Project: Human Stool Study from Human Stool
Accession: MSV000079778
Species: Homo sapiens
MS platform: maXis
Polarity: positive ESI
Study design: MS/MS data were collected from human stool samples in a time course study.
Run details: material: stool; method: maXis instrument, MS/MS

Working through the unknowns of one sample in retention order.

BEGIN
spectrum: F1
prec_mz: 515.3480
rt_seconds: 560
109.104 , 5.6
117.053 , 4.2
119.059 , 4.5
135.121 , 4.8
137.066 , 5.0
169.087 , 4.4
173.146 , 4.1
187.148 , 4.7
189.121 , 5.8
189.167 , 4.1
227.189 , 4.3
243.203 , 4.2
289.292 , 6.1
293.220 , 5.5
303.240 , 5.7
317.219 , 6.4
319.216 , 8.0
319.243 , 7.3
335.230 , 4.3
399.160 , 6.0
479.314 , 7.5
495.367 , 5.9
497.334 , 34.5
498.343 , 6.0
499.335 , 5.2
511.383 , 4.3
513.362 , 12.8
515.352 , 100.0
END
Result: Mass differences fit H2O to 497.334. Low-mass fragments fit 117.053 C5H9O3+.

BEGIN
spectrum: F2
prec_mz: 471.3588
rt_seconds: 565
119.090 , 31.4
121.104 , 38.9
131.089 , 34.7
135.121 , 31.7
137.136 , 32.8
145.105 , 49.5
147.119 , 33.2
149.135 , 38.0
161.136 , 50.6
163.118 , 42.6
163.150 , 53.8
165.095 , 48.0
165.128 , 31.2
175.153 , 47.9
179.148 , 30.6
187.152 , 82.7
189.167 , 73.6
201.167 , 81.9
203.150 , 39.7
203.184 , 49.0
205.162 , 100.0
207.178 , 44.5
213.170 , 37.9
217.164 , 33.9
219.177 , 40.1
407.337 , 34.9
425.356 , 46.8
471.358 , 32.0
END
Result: Mass differences fit CH2O2 to 425.356. Low-mass fragments fit 163.150 C12H19+. Candidate ion formulas, none certain: C26H51N2O3S+ 0.21.

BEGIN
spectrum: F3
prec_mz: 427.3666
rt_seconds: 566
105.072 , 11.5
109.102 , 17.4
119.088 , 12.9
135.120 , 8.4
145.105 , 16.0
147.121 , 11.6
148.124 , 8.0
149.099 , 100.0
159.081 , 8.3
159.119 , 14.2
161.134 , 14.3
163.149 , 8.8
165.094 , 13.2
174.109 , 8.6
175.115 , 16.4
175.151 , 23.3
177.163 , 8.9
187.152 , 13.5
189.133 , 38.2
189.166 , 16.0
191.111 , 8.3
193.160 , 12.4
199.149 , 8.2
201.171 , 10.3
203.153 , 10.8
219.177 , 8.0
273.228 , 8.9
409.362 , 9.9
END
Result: Low-mass fragments fit 163.149 C12H19+, 109.102 C8H13+.

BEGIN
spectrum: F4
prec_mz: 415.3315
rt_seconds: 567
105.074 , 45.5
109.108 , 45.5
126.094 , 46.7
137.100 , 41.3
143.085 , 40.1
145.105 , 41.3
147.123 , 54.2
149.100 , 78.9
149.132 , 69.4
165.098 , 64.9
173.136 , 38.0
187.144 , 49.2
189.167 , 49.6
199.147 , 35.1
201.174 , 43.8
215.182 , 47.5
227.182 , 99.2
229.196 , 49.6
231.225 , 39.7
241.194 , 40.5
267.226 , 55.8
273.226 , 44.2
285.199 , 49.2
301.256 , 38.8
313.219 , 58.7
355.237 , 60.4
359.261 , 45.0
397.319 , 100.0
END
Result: Best ion formula, uncertain: C26H43N2O2+. Much of the strong signal is not assigned to this ion.

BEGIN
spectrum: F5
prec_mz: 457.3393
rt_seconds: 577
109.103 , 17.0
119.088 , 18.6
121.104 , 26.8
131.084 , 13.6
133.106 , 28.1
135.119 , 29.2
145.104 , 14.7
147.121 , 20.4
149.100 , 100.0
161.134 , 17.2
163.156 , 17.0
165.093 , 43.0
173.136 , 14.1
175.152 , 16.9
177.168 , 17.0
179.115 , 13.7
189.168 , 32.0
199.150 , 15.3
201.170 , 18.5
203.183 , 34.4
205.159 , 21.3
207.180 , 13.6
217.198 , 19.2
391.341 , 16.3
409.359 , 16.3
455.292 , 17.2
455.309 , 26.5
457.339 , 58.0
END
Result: Low-mass fragments fit 163.156 C6H19N4O+, 109.103 C8H13+.

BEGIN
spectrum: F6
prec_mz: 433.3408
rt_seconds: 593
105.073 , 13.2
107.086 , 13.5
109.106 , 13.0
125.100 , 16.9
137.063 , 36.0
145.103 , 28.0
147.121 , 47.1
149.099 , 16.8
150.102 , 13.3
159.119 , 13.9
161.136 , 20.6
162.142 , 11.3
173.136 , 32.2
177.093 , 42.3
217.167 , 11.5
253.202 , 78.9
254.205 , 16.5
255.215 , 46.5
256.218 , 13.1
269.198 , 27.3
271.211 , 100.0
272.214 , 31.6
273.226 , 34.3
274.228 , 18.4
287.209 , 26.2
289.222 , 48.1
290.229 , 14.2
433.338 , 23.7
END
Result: Low-mass fragments fit 107.086 C8H11+.

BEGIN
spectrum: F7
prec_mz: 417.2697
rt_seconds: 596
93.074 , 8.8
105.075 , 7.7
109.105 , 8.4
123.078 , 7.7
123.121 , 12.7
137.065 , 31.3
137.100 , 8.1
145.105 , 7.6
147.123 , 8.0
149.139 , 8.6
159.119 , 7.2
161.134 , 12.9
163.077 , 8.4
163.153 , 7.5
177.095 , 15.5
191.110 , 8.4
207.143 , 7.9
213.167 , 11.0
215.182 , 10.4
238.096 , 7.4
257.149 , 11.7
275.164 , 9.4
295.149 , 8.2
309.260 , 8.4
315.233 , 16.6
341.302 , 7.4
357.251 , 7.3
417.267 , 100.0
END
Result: Mass differences fit C2H4O2 to 357.251. Low-mass fragments fit 149.139 C5H17N4O+.

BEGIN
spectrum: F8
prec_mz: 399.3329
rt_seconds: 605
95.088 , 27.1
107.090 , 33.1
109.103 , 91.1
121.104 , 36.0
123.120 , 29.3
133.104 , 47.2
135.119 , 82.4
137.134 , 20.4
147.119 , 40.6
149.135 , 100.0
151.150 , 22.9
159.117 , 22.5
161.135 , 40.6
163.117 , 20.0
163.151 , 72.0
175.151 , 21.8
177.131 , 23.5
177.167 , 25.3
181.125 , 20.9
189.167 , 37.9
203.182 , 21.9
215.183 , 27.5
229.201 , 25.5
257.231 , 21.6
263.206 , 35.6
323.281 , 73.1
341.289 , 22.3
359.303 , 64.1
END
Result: Low-mass fragments fit 159.117 C12H15+, 151.150 C11H19+, 137.134 C10H17+.
